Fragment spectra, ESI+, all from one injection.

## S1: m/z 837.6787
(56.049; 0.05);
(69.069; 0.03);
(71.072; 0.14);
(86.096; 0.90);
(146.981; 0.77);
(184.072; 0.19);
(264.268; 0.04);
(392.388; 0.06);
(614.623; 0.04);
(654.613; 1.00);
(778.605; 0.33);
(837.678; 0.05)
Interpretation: Likely the lipid SM 42:1;O2 (C47H95N2O6P, [M+Na]+). Confidence 0.82. Eluted at 12.9 min.
Peak assignments: 56.049 C3H6N+; 86.096 C5H12N+; 146.981 C2H5NaO4P+; 778.605 C44H86NNaO6P+ (C3H9N lost); 837.678 C47H95N2NaO6P+ (precursor)

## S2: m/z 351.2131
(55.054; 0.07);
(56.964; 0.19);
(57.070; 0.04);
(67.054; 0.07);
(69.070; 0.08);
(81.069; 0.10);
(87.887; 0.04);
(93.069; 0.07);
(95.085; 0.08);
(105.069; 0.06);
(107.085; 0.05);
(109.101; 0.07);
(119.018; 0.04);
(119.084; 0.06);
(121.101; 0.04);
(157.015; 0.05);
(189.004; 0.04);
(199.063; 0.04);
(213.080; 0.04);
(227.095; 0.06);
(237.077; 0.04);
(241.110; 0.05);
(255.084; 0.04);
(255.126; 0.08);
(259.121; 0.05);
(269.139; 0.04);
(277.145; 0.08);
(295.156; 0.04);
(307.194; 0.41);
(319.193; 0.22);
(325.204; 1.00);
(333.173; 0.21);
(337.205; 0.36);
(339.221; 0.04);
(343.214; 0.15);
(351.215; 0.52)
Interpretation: Fragments with one fitting formula: 119.084 C9H11+, 105.069 C8H9+, 95.085 C7H11+, 93.069 C7H9+, 81.069 C6H9+, 69.070 C5H9+, 67.054 C5H7+, 55.054 C4H7+. Formula: undetermined. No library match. Eluted at 12.9 min.

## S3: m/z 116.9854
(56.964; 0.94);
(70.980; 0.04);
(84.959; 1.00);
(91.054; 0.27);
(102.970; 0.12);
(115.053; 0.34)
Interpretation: Reads as inorganic or metal-containing ion. Confidence 0.80. Eluted at 12.9 min.

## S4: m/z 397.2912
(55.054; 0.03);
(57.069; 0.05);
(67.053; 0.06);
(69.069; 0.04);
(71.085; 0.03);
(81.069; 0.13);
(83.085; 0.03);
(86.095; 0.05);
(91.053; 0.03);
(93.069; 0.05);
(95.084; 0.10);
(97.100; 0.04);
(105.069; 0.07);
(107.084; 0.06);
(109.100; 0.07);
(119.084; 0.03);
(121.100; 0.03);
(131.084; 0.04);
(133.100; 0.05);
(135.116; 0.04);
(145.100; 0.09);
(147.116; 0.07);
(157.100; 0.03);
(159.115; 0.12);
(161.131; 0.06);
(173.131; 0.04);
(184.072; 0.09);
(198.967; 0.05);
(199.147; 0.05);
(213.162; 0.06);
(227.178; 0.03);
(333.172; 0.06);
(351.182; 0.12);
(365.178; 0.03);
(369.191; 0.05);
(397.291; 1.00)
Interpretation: Fragments with one fitting formula: 173.131 C13H17+, 161.131 C12H17+, 159.115 C12H15+, 157.100 C12H13+, 147.116 C11H15+, 145.100 C11H13+, 135.116 C10H15+, 131.084 C10H11+, 121.100 C9H13+, 119.084 C9H11+, 109.100 C8H13+, 105.069 C8H9+, 97.100 C7H13+, 95.084 C7H11+, 93.069 C7H9+, 91.053 C7H7+, 86.095 C5H12N+, 83.085 C6H11+, 81.069 C6H9+, 71.085 C5H11+, 69.069 C5H9+, 67.053 C5H7+, 57.069 C4H9+, 55.054 C4H7+. Commonly read as 91.053 (benzyl or tropylium), though other structures fit. Formula: undetermined. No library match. Eluted at 12.9 min.

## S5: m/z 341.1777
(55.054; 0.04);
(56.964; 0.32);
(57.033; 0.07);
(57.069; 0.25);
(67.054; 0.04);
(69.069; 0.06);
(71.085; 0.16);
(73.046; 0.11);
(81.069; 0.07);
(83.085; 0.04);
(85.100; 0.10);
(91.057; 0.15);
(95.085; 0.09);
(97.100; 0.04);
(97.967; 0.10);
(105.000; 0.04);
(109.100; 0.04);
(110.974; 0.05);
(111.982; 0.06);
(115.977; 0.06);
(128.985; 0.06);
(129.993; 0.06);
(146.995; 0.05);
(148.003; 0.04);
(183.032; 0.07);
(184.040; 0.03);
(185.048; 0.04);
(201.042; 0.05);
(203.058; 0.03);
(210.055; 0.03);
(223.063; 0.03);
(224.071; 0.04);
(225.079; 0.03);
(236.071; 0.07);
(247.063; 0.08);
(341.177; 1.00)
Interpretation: Fragments with one fitting formula: 109.100 C8H13+, 97.100 C7H13+, 95.085 C7H11+, 85.100 C6H13+, 83.085 C6H11+, 81.069 C6H9+, 71.085 C5H11+, 69.069 C5H9+, 67.054 C5H7+, 57.069 C4H9+, 57.033 C3H5O+, 55.054 C4H7+. Formula: undetermined. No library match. Eluted at 12.9 min.

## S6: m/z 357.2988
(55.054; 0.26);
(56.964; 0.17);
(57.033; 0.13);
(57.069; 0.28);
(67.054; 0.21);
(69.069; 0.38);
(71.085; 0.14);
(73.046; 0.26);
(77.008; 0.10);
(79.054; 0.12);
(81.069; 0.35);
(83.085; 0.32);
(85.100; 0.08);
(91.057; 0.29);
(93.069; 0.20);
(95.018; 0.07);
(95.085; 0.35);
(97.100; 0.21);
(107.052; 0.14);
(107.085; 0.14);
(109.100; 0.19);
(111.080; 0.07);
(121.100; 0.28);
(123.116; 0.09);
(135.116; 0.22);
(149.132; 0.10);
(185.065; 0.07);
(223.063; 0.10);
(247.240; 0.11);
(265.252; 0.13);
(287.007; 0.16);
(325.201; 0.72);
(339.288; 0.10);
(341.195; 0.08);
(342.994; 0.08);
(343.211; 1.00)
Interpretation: The ion is C21H41O4+. Confidence 0.98. Eluted at 12.9 min.
Peak assignments: 55.054 C4H7+; 57.033 C3H5O+; 57.069 C4H9+; 67.054 C5H7+; 69.069 C5H9+; 71.085 C5H11+; 79.054 C6H7+; 81.069 C6H9+; 83.085 C6H11+; 85.100 C6H13+; 93.069 C7H9+; 95.085 C7H11+; 97.100 C7H13+; 107.085 C8H11+; 109.100 C8H13+; 111.080 C7H11O+; 121.100 C9H13+; 123.116 C9H15+; 135.116 C10H15+; 149.132 C11H17+; 247.240 C18H31+; 339.288 C21H39O3+ (H2O lost)

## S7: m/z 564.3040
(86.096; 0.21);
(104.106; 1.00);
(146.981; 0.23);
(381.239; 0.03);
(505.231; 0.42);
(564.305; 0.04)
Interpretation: A weak lead: LPC 20:5, C28H48NO7P, [M+Na]+. Confidence 0.51. Eluted at 12.9 min.
Peak assignments: 86.096 C5H12N+; 104.106 C5H14NO+; 146.981 C2H5NaO4P+; 564.305 C28H48NNaO7P+ (precursor)

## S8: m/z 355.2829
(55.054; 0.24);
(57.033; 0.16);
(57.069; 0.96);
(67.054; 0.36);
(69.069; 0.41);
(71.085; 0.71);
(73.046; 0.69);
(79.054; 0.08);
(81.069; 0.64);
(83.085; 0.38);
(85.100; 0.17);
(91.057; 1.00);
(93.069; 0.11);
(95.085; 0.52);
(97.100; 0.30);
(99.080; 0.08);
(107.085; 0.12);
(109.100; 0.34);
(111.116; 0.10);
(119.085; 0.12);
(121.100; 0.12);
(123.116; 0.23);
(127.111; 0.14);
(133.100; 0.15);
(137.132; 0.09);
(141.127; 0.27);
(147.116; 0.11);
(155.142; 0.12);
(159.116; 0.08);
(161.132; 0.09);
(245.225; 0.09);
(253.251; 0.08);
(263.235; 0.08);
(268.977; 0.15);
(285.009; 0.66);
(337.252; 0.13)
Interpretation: Ion C21H39O4+, likely [M+H]+ of C21H38O4; structure open. Confidence 0.94. Eluted at 12.9 min.
Peak assignments: 55.054 C4H7+; 57.033 C3H5O+; 57.069 C4H9+; 67.054 C5H7+; 69.069 C5H9+; 71.085 C5H11+; 79.054 C6H7+; 81.069 C6H9+; 83.085 C6H11+; 85.100 C6H13+; 93.069 C7H9+; 95.085 C7H11+; 97.100 C7H13+; 99.080 C6H11O+; 107.085 C8H11+; 109.100 C8H13+; 111.116 C8H15+; 119.085 C9H11+; 121.100 C9H13+; 123.116 C9H15+; 127.111 C8H15O+; 133.100 C10H13+; 137.132 C10H17+; 141.127 C9H17O+; 147.116 C11H15+; 155.142 C10H19O+; 159.116 C12H15+; 161.132 C12H17+; 245.225 C18H29+; 253.251 C17H33O+; 263.235 C18H31O+ (C3H8O3 lost)

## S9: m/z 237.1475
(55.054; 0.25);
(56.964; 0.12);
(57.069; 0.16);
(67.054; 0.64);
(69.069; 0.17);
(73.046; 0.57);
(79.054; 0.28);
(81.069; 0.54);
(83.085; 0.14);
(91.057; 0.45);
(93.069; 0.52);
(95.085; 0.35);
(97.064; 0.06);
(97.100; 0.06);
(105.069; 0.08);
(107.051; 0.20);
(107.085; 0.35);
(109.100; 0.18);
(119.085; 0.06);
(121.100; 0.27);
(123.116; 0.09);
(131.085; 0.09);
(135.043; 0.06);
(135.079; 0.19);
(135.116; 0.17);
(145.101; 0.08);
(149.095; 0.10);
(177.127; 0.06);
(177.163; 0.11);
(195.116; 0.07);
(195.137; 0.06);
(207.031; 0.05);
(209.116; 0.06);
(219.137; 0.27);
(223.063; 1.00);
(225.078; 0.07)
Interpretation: Ion C14H21O3+, likely [M+H]+ of C14H20O3; structure open. Confidence 0.76. Eluted at 12.9 min.
Peak assignments: 55.054 C4H7+; 57.069 C4H9+; 67.054 C5H7+; 69.069 C5H9+; 79.054 C6H7+; 81.069 C6H9+; 83.085 C6H11+; 93.069 C7H9+; 95.085 C7H11+; 97.064 C6H9O+; 97.100 C7H13+; 105.069 C8H9+; 107.085 C8H11+; 109.100 C8H13+; 119.085 C9H11+; 121.100 C9H13+; 123.116 C9H15+; 131.085 C10H11+; 135.043 C8H7O2+; 135.079 C9H11O+; 135.116 C10H15+; 145.101 C11H13+ (C3H8O3 lost); 149.095 C10H13O+ (C4H8O2 lost); 177.127 C12H17O+ (C2H4O2 lost); 195.137 C12H19O2+ (C2H2O lost); 209.116 C12H17O3+ (C2H4 lost); 219.137 C14H19O2+ (H2O lost)
Structure candidates for C14H20O3 [M+H]+, most likely first: 3-[(E)-dec-1-enyl]furan-2,5-dione, CCCCCCCCC=CC1=CC(=O)OC1=O 10%; not listed 90%

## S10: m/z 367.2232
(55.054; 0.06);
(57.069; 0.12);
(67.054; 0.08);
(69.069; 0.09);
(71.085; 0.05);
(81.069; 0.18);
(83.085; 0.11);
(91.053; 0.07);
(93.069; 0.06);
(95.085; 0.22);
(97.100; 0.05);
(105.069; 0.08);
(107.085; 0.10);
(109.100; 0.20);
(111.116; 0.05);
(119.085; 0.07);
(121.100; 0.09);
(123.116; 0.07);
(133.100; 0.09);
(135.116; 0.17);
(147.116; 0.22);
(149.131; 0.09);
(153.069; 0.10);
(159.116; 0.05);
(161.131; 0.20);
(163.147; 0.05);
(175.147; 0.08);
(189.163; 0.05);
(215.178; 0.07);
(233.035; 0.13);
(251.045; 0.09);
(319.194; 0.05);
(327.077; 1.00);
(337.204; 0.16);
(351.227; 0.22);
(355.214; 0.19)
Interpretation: Ion formula probably C22H32NaO3+. This scan alone may not settle the call. Eluted at 12.9 min.

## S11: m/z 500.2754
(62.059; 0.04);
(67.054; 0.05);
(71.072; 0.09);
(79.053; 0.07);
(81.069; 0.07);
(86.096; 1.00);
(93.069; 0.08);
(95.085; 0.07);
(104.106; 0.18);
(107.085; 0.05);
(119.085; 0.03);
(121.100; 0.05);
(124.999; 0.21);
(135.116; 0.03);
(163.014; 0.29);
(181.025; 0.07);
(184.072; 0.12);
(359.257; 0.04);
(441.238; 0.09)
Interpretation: A weak lead: LPE 20:5, C25H42NO7P, [M+H]+. Confidence 0.51. Eluted at 12.9 min.
Peak assignments: 62.059 C2H8NO+; 67.054 C5H7+; 79.053 C6H7+; 81.069 C6H9+; 86.096 C5H12N+; 93.069 C7H9+; 95.085 C7H11+; 104.106 C5H14NO+; 107.085 C8H11+; 121.100 C9H13+; 124.999 C2H6O4P+; 163.014 C5H8O4P+; 181.025 C5H10O5P+; 184.072 C5H15NO4P+; 441.238 C23H38O6P+ (C2H5NO lost)

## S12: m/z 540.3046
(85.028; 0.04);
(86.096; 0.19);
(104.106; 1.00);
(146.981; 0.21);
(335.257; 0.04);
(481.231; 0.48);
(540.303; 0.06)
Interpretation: Ion C26H48NNaO7P+, likely [M+Na]+ of C26H48NO7P; structure open. Class: Glycerophospholipids. Confidence 0.98. Eluted at 12.9 min.
Peak assignments: 85.028 C4H5O2+; 86.096 C5H12N+; 104.106 C5H14NO+; 146.981 C2H5NaO4P+; 335.257 C21H35O3+; 481.231 C23H39NaO7P+ (C3H9N lost); 540.303 C26H48NNaO7P+ (precursor)

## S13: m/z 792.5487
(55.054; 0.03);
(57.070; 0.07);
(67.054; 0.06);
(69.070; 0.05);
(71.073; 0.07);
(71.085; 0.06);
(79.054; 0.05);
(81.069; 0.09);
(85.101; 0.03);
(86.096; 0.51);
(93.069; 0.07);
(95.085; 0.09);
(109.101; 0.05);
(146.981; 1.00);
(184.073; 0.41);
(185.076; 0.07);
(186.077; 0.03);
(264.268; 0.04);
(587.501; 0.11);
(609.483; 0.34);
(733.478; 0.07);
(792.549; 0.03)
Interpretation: Ion formula probably C43H80NNaO8P+. Class: Glycerophospholipids. Confidence 0.58. Eluted at 13.0 min.
Peak assignments: 57.070 C4H9+; 67.054 C5H7+; 69.070 C5H9+; 71.085 C5H11+; 79.054 C6H7+; 81.069 C6H9+; 86.096 C5H12N+; 93.069 C7H9+; 95.085 C7H11+; 109.101 C8H13+; 146.981 C2H5NaO4P+; 609.483 C40H65O4+; 792.549 C43H80NNaO8P+ (precursor)

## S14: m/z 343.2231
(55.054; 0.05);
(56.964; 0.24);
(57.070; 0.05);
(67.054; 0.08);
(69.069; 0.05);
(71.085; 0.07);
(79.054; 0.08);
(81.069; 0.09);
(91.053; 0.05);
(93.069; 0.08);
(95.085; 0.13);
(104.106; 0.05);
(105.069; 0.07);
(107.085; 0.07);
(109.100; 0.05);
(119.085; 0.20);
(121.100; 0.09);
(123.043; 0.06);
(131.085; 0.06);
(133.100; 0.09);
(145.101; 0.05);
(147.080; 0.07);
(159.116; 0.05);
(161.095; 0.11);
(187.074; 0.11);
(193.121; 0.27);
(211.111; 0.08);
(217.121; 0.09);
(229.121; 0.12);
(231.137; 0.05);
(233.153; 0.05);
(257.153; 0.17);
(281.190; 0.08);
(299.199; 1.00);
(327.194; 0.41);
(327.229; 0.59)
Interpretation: Ion formula probably C20H32NaO3+. This scan alone may not settle the call. Eluted at 13.0 min.

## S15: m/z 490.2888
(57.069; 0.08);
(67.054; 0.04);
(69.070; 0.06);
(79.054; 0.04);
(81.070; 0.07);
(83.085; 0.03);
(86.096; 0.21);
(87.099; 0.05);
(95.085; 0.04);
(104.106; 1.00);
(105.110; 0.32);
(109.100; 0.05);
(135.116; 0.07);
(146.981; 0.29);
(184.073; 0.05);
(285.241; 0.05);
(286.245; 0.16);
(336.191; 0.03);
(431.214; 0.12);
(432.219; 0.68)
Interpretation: A weak lead: LPC 14:0, C22H46NO7P, [M+Na]+. Confidence 0.65. Eluted at 13.0 min.
Peak assignments: 57.069 C4H9+; 67.054 C5H7+; 69.070 C5H9+; 79.054 C6H7+; 81.070 C6H9+; 86.096 C5H12N+; 104.106 C5H14NO+; 109.100 C8H13+; 135.116 C10H15+; 146.981 C2H5NaO4P+; 285.241 C17H33O3+; 431.214 C19H37NaO7P+ (C3H9N lost)

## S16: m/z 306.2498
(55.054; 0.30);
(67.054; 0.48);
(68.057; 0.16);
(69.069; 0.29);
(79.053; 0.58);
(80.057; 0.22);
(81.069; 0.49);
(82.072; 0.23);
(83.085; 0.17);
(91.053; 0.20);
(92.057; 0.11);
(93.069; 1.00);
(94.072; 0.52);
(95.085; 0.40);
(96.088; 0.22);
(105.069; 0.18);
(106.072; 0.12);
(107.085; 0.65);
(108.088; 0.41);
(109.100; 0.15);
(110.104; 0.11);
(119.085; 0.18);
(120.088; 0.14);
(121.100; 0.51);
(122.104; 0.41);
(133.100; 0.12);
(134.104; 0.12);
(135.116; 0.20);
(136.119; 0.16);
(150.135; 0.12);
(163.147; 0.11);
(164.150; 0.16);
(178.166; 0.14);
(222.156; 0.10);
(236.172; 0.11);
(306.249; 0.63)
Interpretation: Fragments with one fitting formula: 109.100 C8H13+, 105.069 C8H9+, 95.085 C7H11+, 93.069 C7H9+, 91.053 C7H7+, 83.085 C6H11+, 81.069 C6H9+, 79.053 C6H7+, 69.069 C5H9+, 67.054 C5H7+, 55.054 C4H7+. Commonly read as 91.053 (benzyl or tropylium), though other structures fit. Formula: undetermined. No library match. Eluted at 13.0 min.

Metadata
Sample origin: Homo sapiens
Instrument: Orbitrap Fusion Lumos
Preparation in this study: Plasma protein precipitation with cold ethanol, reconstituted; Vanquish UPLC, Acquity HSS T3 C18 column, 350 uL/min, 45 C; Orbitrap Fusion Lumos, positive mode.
Sample metadata: group: suite 3 material C; method: C18 HSS T3, positive mode; material: plasma (NIST RM 8231 suite); extract: cold ethanol protein precipitation
Dataset: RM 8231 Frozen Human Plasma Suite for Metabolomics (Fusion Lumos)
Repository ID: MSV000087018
